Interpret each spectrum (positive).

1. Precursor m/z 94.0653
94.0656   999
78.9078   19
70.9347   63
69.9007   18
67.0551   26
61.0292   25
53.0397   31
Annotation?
Ion formula probably C6H8N+. This scan alone may not settle the call. Eluted at 19.0 min. Energy setting: 30.

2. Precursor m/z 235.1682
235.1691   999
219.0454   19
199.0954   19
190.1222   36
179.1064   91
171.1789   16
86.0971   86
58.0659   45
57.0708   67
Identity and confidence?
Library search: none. No confident formula. Mass differences fit C4H8 to 179.1064. Small ions: 86.0971 C5H12N+. Eluted at 19.0 min. Energy setting: 30.

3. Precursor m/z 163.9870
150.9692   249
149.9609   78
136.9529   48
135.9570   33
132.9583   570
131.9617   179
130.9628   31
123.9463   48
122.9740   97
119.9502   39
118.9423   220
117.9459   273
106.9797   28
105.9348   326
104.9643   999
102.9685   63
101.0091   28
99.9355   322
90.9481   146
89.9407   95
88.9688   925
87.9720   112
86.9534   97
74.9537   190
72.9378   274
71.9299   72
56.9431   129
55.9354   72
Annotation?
Reads as inorganic or metal-containing ion. Eluted at 19.0 min. Energy setting: 30.

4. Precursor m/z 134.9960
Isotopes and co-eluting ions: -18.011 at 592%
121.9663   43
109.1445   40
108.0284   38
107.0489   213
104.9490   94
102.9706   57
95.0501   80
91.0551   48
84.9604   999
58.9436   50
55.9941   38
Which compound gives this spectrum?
Reads as inorganic or metal-containing ion. This scan alone may not settle the call. Eluted at 19.0 min. Energy setting: 30.

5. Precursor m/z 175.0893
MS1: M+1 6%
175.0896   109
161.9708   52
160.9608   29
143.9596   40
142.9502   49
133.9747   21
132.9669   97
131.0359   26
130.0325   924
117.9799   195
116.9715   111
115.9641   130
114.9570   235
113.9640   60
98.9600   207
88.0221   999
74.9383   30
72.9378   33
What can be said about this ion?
Ion C7H15N2OS+, likely [M+H]+ of C7H14N2OS; structure open. Eluted at 19.0 min. Energy setting: 30.
Peaks:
  m/z 175.0896 precursor
  m/z 130.0325 C5H8NOS+
  m/z 88.0221 C3H6NS+
Candidates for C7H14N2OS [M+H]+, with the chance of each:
  N,N-dimethylmorpholine-4-carbothioamide, CN(C)C(=S)N1CCOCC1 (35%)
  none of these (65%)

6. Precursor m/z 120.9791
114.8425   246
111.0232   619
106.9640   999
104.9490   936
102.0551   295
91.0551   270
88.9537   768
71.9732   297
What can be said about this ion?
Reads as inorganic or metal-containing ion. Eluted at 19.0 min. Energy setting: 30.

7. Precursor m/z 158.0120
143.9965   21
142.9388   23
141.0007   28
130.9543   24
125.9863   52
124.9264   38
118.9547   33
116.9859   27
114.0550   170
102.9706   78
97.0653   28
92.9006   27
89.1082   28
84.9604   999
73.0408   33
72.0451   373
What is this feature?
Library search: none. No confident formula. Eluted at 19.0 min. Energy setting: 30.

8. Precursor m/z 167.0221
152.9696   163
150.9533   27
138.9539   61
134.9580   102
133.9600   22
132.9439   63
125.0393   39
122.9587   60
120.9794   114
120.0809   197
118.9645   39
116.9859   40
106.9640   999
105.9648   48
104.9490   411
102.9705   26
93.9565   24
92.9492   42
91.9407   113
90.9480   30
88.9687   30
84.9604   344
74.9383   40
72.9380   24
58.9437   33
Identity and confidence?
Reads as inorganic or metal-containing ion. Eluted at 19.0 min. Energy setting: 30.

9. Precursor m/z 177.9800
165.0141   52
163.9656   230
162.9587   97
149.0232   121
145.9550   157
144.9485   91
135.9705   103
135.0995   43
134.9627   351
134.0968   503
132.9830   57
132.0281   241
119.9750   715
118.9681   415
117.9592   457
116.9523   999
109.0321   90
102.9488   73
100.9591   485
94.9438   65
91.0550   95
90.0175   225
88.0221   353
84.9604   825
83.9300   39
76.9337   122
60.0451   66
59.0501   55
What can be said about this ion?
Reads as inorganic or metal-containing ion. Eluted at 19.0 min. Energy setting: 30.

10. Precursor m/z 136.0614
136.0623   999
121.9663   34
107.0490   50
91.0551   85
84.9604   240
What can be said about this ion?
Ion formula probably C5H6N5+. This scan alone may not settle the call. Eluted at 19.0 min. Energy setting: 30.

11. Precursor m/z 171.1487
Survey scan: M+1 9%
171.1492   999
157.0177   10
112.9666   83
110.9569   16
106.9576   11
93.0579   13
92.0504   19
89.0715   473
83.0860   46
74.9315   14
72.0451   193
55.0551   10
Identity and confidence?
[M+H]+ of C9H18N2O; best candidate, uncertain: 3-Cyclohexyl-1,1-dimethylurea, CN(C)C(=O)NC1CCCCC1. Eluted at 19.0 min. Energy setting: 30.
Peaks:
  m/z 171.1492 precursor
  m/z 89.0715 C3H9N2O+
  m/z 83.0860 C6H11+
  m/z 72.0451 C3H6NO+
Candidates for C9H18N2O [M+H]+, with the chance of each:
  3-Cyclohexyl-1,1-dimethylurea, CN(C)C(=O)NC1CCCCC1 (65%)
  none of these (35%)

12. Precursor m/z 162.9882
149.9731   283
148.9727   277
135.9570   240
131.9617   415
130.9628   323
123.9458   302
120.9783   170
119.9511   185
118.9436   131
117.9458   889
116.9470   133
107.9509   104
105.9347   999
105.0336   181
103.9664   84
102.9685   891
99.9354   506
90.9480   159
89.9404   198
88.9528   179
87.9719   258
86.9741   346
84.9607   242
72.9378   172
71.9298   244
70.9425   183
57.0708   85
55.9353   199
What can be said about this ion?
Reads as inorganic or metal-containing ion. Eluted at 19.0 min. Energy setting: 30.

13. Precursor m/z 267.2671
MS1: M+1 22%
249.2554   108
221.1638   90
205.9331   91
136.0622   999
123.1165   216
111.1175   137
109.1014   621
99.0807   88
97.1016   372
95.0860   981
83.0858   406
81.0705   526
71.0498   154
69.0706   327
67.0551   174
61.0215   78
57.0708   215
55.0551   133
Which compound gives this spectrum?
Ion C18H35O+, likely [M+H]+ of C18H34O; structure open. Eluted at 19.0 min. Energy setting: 30.
Peaks:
  m/z 123.1165 C9H15+
  m/z 111.1175 C8H15+
  m/z 109.1014 C8H13+
  m/z 99.0807 C6H11O+
  m/z 97.1016 C7H13+
  m/z 95.0860 C7H11+
  m/z 83.0858 C6H11+
  m/z 81.0705 C6H9+
  m/z 71.0498 C4H7O+
  m/z 69.0706 C5H9+
  m/z 67.0551 C5H7+
  m/z 57.0708 C4H9+
  m/z 55.0551 C4H7+

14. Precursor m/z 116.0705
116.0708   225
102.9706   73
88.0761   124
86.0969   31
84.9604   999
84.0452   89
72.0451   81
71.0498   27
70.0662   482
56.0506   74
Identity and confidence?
Ion C5H10NO2+, likely [M+H]+ of C5H9NO2; structure open. Much of the strong signal is not assigned to this ion. Eluted at 19.0 min. Energy setting: 30.

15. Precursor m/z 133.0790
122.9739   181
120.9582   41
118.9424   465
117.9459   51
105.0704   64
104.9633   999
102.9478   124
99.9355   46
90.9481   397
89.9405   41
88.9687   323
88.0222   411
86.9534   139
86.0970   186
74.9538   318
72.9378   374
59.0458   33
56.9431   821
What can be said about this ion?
Reads as inorganic or metal-containing ion. The spectrum may be mixed. Eluted at 19.0 min. Energy setting: 30.

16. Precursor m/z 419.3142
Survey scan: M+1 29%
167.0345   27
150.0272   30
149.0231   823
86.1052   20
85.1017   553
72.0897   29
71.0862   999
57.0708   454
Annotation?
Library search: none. No confident formula. Small ions: 85.1017 C6H13+, 71.0862 C5H11+. Eluted at 19.0 min. Energy setting: 30.

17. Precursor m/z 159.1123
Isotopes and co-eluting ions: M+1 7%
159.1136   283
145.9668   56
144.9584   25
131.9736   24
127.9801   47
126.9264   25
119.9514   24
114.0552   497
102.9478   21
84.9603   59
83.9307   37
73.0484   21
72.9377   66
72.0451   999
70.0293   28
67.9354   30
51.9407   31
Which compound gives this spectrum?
[M+H]+ of C7H14N2O2; best candidate, uncertain: N,N-dimethylmorpholine-4-carboxamide, CN(C)C(=O)N1CCOCC1. Eluted at 19.0 min. Energy setting: 30.
Peaks:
  m/z 159.1136 precursor
  m/z 114.0552 C5H8NO2+
  m/z 72.0451 C3H6NO+
Candidates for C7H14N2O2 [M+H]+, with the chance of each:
  N,N-dimethylmorpholine-4-carboxamide, CN(C)C(=O)N1CCOCC1 (54%)
  none of these (46%)

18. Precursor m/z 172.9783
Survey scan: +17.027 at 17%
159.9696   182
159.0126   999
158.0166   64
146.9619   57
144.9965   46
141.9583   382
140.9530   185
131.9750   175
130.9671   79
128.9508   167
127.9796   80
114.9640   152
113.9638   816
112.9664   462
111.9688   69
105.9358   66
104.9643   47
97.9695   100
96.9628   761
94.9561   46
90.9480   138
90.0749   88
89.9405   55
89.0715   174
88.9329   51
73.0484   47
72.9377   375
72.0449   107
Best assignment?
Reads as inorganic or metal-containing ion. Eluted at 19.0 min. Energy setting: 30.

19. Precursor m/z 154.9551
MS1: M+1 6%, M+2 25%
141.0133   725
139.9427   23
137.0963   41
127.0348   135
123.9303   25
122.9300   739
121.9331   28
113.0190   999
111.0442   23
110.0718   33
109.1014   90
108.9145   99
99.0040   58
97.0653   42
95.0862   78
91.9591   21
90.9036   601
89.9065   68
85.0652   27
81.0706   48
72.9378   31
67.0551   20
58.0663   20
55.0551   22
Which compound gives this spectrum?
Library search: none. No confident formula. Mass differences fit CH4O to 122.9300. Eluted at 19.0 min. Energy setting: 30.

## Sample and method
Species: Homo sapiens
Instrument: Agilent 6545 QTOF
Preparation in this study: Cells washed with PBS, extracted with ice-cold 80% methanol by freeze-thaw cycles, lyophilized; reversed-phase C18 LC with Agilent 6545 QTOF, m/z 100-1200, DDA MS/MS.
Strain: MDA-MB-231
Material: breast cancer cells
Genotype: KDM2B knockdown (shKDM2B)
Extract: 80% methanol
Sample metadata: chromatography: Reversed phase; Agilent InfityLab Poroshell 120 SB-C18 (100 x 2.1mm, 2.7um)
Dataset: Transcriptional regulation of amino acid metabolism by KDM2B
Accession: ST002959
